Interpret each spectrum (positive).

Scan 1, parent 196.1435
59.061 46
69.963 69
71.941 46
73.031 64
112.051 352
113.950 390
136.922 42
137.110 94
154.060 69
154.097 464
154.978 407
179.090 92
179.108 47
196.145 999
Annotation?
Neutral losses: C3H6 to 154.097. Small ions: 59.061 C2H7N2+. No confident formula. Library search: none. It comes off at 18.0 min.

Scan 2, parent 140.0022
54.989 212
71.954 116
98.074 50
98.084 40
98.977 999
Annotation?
Reads as inorganic or metal-containing ion. Confidence 0.80. It comes off at 18.0 min.

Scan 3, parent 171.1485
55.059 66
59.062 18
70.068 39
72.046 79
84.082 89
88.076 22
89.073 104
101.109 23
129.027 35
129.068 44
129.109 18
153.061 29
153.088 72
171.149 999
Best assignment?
Likely formula C9H18N2O ([M+H]+, ion C9H19N2O+). It comes off at 18.0 min.

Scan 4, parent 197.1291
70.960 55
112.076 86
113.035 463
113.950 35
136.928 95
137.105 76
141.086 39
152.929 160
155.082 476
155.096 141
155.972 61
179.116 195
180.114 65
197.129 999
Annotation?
Likely formula C10H16N2O2 ([M+H]+, ion C10H17N2O2+). This scan alone may not settle the call. Confidence 0.78. It comes off at 18.0 min.
Assigned peaks: 112.076 C6H10NO+ (C4H7NO lost) | 113.035 C4H5N2O2+ (C6H12 lost) | 155.082 C7H11N2O2+ (C3H6 lost) | 197.129 C10H17N2O2+ (precursor)

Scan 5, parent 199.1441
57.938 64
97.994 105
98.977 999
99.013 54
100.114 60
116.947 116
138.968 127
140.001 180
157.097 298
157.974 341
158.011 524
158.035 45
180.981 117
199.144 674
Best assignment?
Best ion formula, uncertain: C10H19N2O2+. This scan alone may not settle the call. Much of the strong signal is not assigned to this ion. It comes off at 18.0 min.

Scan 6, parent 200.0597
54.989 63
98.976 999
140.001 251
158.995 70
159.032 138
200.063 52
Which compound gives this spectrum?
Reads as calcium adduct ion (CaC7H14NO3+). Confidence 0.58. It comes off at 18.0 min.

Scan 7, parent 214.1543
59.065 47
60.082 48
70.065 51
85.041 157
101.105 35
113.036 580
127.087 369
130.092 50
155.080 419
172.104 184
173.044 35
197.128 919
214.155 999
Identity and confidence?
Best ion formula, uncertain: C10H20N3O2+. This scan alone may not settle the call. It comes off at 18.1 min.

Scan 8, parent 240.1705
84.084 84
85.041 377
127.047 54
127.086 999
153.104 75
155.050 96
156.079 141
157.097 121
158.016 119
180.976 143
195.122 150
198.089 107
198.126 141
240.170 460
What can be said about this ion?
Best ion formula, uncertain: C12H22N3O2+. Another ion of the same compound would help confirm this. Confidence 0.51. It comes off at 18.1 min.
Assigned peaks: 85.041 C3H5N2O+ (C9H17NO lost) | 127.086 C6H11N2O+ (C6H11NO lost) | 157.097 C7H13N2O2+ (C5H9N lost) | 240.170 C12H22N3O2+ (precursor)

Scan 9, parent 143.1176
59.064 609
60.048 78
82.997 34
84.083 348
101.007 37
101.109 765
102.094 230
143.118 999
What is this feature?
Best ion formula, uncertain: C7H15N2O+. This spectrum alone may not be enough to confirm it. It comes off at 18.1 min.

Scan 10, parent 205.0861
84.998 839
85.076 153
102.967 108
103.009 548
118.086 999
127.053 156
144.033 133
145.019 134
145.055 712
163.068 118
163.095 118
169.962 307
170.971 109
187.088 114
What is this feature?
Reads as calcium adduct ion (CaC6H17N2O3+). This scan alone may not settle the call. Confidence 0.71. It comes off at 18.1 min.

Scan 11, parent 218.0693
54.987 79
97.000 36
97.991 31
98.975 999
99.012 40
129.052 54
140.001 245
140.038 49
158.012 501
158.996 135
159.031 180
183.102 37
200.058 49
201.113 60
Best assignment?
Reads as calcium adduct ion (CaC7H16NO4+). Confidence 0.62. It comes off at 18.1 min.

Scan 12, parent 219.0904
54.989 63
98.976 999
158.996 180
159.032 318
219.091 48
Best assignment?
Reads as metal adduct ion. Confidence 0.71. It comes off at 18.1 min.

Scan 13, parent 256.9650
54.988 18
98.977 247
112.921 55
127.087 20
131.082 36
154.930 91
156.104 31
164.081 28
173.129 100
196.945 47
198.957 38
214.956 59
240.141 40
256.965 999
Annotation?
Reads as inorganic or metal-containing ion. Confidence 0.80. It comes off at 18.1 min.

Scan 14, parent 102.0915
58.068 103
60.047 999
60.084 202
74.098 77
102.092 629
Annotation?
Best ion formula, uncertain: C5H12NO+. It comes off at 18.1 min.

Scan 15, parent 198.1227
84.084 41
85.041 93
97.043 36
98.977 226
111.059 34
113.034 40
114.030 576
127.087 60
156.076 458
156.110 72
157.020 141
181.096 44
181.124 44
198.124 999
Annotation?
Likely formula C9H15N3O2 ([M+H]+, ion C9H16N3O2+). Confidence 0.82. It comes off at 18.1 min.
Assigned peaks: 85.041 C3H5N2O+ (C6H11NO lost) | 113.034 C4H5N2O2+ (C5H11N lost) | 114.030 C3H4N3O2+ (C6H12 lost) | 127.087 C6H11N2O+ (C3H5NO lost) | 156.076 C6H10N3O2+ (C3H6 lost) | 198.124 C9H16N3O2+ (precursor)

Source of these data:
Organism or sample type: Homo sapiens
Clinical group: scleroderma with PAH
Treatment: peak exercise
Method: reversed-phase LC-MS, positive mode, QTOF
Material: plasma
Study: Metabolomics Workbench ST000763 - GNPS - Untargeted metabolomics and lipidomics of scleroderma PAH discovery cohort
